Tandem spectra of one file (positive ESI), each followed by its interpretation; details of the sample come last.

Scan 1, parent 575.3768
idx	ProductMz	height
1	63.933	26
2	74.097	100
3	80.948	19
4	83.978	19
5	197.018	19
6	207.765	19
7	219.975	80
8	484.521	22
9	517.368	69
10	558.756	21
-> The ion is C28H56NaO10+. This ion alone may not settle the call. Observed at 10.5 min.

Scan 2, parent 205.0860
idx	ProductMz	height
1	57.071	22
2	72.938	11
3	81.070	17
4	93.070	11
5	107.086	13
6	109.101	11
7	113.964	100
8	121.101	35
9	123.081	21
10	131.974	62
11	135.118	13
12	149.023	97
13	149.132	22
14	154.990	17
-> Losses from the precursor: C4H8 to 149.023. Assigned ions: 149.023 C8H5O3+, 123.081 C8H11O+, 121.101 C9H13+, 107.086 C8H11+, 81.070 C6H9+, 57.071 C4H9+. The ion is C12H13O3+. Observed at 10.3 min.

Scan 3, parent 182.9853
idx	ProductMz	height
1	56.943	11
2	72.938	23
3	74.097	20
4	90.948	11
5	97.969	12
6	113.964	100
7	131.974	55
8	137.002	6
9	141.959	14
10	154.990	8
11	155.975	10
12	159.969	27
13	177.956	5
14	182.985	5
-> Reads as inorganic or metal-containing ion. Observed at 10.1 min.

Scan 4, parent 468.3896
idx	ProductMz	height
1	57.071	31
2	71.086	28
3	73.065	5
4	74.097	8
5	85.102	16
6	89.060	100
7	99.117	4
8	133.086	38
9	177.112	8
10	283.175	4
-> Tentatively Hexaethylene glycol monododecyl ether, CCCCCCCCCCCCOCCOCCOCCOCCOCCOCCO or a related isomer (C24H50O7, [M+NH4]+). Class: Organooxygen compounds. Observed at 10.5 min.
Possible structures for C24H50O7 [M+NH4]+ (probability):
  0.57 Hexaethylene glycol monododecyl ether, CCCCCCCCCCCCOCCOCCOCCOCCOCCOCCO
  0.43 something else

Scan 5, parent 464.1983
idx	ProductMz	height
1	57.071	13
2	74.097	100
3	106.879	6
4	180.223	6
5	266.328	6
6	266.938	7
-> By mass alone: 74.097 C4H12N+. Ranked ion formulas (unconfirmed): C16H34NO14+ 0.08. Observed at 10.2 min.

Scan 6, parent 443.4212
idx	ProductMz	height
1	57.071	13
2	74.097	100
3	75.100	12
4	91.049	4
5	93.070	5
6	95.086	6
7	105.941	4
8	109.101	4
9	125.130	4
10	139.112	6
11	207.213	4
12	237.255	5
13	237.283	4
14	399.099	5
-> By mass alone: 139.112 C9H15O+, 95.086 C7H11+, 74.097 C4H12N+. Ranked ion formulas (unconfirmed): C26H55N2O3+ 0.33. Observed at 10.1 min.

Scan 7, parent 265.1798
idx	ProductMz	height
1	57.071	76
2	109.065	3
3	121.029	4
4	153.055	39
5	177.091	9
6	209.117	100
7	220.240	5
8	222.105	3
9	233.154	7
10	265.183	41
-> Losses from the precursor: C4H8 to 209.117. Main product ions: 209.117 C12H17O3+, 177.091 C11H13O2+, 153.055 C8H9O3+, 57.071 C4H9+. Tentatively Methyl 3,5-di-tert-butyl-4-hydroxybenzoate, COC(=O)c1cc(C(C)(C)C)c(O)c(C(C)(C)C)c1 (C16H24O3, [M+H]+). Class: Benzene and substituted derivatives. Observed at 10.3 min.
Possible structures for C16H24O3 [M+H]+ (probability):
  0.52 Methyl 3,5-di-tert-butyl-4-hydroxybenzoate, COC(=O)c1cc(C(C)(C)C)c(O)c(C(C)(C)C)c1
  0.48 something else

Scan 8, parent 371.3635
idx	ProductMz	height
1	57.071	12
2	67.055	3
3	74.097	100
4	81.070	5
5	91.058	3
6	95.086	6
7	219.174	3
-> Peaks explained: 95.086 C7H11+, 81.070 C6H9+, 74.097 C4H12N+, 57.071 C4H9+. Ion formula probably C22H47N2O2+. Observed at 10.1 min.

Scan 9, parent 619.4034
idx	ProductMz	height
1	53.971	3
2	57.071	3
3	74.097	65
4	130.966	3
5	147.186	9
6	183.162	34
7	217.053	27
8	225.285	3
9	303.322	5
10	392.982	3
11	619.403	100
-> The ion is C30H60NaO11+. This ion alone may not settle the call. Observed at 10.2 min.

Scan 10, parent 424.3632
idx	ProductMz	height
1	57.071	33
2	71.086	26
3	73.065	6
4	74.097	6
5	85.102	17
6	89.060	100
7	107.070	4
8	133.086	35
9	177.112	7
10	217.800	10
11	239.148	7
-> Tentatively Laureth-5, CCCCCCCCCCCCOCCOCCOCCOCCOCCO or a related isomer (C22H46O6, [M+NH4]+). Class: Organooxygen compounds. Observed at 10.5 min.
Possible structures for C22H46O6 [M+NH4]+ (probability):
  0.69 Laureth-5, CCCCCCCCCCCCOCCOCCOCCOCCOCCO
  0.07 CCCCCC(C)CCCCCOCCOCCOCCOCCOCCO
  0.06 CCCCCCCCC(C)CCOCCOCCOCCOCCOCCO
  0.03 CCCCCCC(C)CCCCOCCOCCOCCOCCOCCO
  0.15 something else

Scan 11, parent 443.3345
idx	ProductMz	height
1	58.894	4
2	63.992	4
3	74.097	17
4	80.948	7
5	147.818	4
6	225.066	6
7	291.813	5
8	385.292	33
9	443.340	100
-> Ion formula probably C23H48NaO6+. This ion alone may not settle the call. Observed at 10.5 min.

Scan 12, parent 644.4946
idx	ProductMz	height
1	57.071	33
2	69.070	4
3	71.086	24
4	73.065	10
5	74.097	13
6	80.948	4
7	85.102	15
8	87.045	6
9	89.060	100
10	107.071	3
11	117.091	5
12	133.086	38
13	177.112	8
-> Tentatively CCCCCCCCCCCCOCCOCCOCCOCCOCCOCCOCCOCCOCCOCCO or a related isomer (C32H66O11, [M+NH4]+). Observed at 10.4 min.
Possible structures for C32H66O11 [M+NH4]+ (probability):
  0.53 CCCCCCCCCCCCOCCOCCOCCOCCOCCOCCOCCOCCOCCOCCO
  0.47 something else

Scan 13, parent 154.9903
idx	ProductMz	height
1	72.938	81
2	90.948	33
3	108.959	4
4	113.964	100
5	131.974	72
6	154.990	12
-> Reads as inorganic or metal-containing ion. Observed at 10.5 min.

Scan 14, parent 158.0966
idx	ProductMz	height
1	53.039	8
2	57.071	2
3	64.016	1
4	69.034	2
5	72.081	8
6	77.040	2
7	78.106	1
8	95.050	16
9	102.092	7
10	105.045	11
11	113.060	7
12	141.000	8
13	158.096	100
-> No confident match or formula. Observed at 10.2 min.

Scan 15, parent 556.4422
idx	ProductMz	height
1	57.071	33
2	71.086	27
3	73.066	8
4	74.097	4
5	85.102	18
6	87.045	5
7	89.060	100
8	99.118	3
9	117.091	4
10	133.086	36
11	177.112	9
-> Likely Octaethylene glycol monododecyl ether, CCCCCCCCCCCCOCCOCCOCCOCCOCCOCCOCCOCCO or a close isomer (C28H58O9, [M+NH4]+). Observed at 10.5 min.
Possible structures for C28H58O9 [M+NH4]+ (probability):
  0.74 Octaethylene glycol monododecyl ether, CCCCCCCCCCCCOCCOCCOCCOCCOCCOCCOCCOCCO
  0.26 something else

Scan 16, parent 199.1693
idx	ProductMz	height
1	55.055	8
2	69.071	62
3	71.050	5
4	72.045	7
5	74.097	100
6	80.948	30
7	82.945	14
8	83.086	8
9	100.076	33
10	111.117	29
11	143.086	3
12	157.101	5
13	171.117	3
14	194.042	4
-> Fragments: 111.117 C8H15+, 69.071 C5H9+. The ion is C12H23O2+. Much of the strong signal is not assigned to this ion. Observed at 10.5 min.

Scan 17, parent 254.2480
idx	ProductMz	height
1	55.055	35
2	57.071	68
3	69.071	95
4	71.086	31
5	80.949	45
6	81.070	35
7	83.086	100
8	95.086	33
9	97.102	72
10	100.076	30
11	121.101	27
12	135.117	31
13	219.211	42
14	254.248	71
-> Losses from the precursor: H2O + NH3 to 219.211. Ion C16H32NO+, likely [M+H]+ of C16H31NO; structure open. Class: Fatty Acyls. Observed at 10.4 min.

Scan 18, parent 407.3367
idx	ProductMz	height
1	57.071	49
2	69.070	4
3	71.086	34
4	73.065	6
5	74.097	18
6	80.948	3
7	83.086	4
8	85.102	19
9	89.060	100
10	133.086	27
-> Main product ions: 85.102 C6H13+, 73.065 C4H9O+, 71.086 C5H11+, 57.071 C4H9+. Likely Laureth-5, CCCCCCCCCCCCOCCOCCOCCOCCOCCO or a close isomer (C22H46O6, [M+H]+). Class: Organooxygen compounds. Observed at 10.5 min.
Possible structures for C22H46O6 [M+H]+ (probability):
  0.88 Laureth-5, CCCCCCCCCCCCOCCOCCOCCOCCOCCO
  0.12 something else

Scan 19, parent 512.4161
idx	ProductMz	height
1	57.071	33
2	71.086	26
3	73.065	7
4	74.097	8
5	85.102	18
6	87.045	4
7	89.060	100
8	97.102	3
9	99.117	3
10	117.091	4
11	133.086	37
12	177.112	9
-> Tentatively Dodecylheptaglycol, CCCCCCCCCCCCOCCOCCOCCOCCOCCOCCOCCO or a related isomer (C26H54O8, [M+NH4]+). Class: Organooxygen compounds. Observed at 10.5 min.
Possible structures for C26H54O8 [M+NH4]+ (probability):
  0.53 Dodecylheptaglycol, CCCCCCCCCCCCOCCOCCOCCOCCOCCOCCOCCO
  0.47 something else

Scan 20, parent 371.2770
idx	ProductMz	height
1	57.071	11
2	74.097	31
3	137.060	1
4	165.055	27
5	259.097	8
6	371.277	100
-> The ion is C19H40NaO5+. This ion alone may not settle the call. Observed at 10.2 min.

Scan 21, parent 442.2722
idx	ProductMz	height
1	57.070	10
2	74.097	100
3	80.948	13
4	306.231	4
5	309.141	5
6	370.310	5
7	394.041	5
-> By mass alone: 74.097 C4H12N+, 57.070 C4H9+. Observed at 10.2 min.

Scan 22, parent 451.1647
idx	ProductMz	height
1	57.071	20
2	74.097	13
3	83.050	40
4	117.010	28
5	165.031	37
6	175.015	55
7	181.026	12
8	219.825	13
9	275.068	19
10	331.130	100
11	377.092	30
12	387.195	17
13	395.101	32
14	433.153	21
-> Ion formula probably C19H33O8P2+. Observed at 10.2 min.

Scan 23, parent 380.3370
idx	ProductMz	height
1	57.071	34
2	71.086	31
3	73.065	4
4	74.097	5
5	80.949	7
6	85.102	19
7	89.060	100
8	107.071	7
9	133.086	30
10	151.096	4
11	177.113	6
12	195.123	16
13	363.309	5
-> Likely 3,6,9,12-Tetraoxatetracosan-1-ol, CCCCCCCCCCCCOCCOCCOCCOCCO or a close isomer (C20H42O5, [M+NH4]+). Class: Organooxygen compounds. Observed at 10.5 min.
Possible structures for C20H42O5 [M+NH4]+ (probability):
  0.81 3,6,9,12-Tetraoxatetracosan-1-ol, CCCCCCCCCCCCOCCOCCOCCOCCO
  0.05 2-[2-[2-[2-(5-methylundecoxy)ethoxy]ethoxy]ethoxy]ethanol, CCCCCCC(C)CCCCOCCOCCOCCOCCO
  0.14 something else

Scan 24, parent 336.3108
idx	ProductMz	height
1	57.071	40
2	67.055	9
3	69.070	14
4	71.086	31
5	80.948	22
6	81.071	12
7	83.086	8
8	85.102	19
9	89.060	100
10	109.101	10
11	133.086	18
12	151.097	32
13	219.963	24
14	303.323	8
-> Fragments: 151.097 C6H15O4+, 71.086 C5H11+, 57.071 C4H9+. Likely Triethylene Glycol Monododecyl Ether, CCCCCCCCCCCCOCCOCCOCCO or a close isomer (C18H38O4, [M+NH4]+). Class: Organooxygen compounds. Observed at 10.5 min.
Possible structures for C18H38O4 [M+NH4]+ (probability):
  0.75 Triethylene Glycol Monododecyl Ether, CCCCCCCCCCCCOCCOCCOCCO
  0.03 2-[2-[2-(10-methylundecoxy)ethoxy]ethoxy]ethanol, CC(C)CCCCCCCCCOCCOCCOCCO
  0.22 something else

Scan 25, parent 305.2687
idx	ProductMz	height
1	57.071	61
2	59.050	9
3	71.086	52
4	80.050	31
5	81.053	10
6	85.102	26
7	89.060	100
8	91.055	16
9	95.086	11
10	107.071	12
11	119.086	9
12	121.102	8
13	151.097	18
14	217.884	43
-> Peaks explained: 85.102 C6H13+, 71.086 C5H11+, 57.071 C4H9+. Tentatively 2-[2-(2-undecoxyethoxy)ethoxy]ethanol, CCCCCCCCCCCOCCOCCOCCO or a related isomer (C17H36O4, [M+H]+). Class: Organooxygen compounds. Observed at 10.2 min.
Possible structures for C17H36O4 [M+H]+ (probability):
  0.62 2-[2-(2-undecoxyethoxy)ethoxy]ethanol, CCCCCCCCCCCOCCOCCOCCO
  0.38 something else

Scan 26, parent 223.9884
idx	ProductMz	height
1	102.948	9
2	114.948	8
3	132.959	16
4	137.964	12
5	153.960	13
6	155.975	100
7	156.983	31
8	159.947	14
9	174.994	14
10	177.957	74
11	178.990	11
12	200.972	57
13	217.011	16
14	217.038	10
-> Reads as inorganic or metal-containing ion. Observed at 10.3 min.

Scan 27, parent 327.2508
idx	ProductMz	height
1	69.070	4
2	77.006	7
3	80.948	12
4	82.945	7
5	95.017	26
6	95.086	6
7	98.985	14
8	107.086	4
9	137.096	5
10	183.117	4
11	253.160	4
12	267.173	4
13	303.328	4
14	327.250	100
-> The ion is C17H36NaO4+. This ion alone may not settle the call. Observed at 10.2 min.

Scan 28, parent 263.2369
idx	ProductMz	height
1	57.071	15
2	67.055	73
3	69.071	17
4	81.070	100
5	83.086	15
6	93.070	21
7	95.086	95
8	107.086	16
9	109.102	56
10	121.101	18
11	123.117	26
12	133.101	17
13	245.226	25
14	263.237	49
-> Losses from the precursor: H2O to 245.226. The ion is C18H31O+. Observed at 10.6 min.

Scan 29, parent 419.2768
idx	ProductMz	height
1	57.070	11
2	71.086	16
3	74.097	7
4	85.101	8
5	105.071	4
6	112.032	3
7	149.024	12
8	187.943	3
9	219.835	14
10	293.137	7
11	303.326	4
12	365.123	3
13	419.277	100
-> By mass alone: 85.101 C6H13+, 74.097 C4H12N+, 57.070 C4H9+. Observed at 10.4 min.

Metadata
Source given for the study: environmental samples
Mass spectrometer: Q Exactive
Study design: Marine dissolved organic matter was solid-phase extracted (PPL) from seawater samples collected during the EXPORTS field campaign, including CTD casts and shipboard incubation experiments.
Setting: shipboard incubation experiment
Material: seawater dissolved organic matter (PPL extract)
Method: LC-MS/MS positive mode, Q Exactive
Study: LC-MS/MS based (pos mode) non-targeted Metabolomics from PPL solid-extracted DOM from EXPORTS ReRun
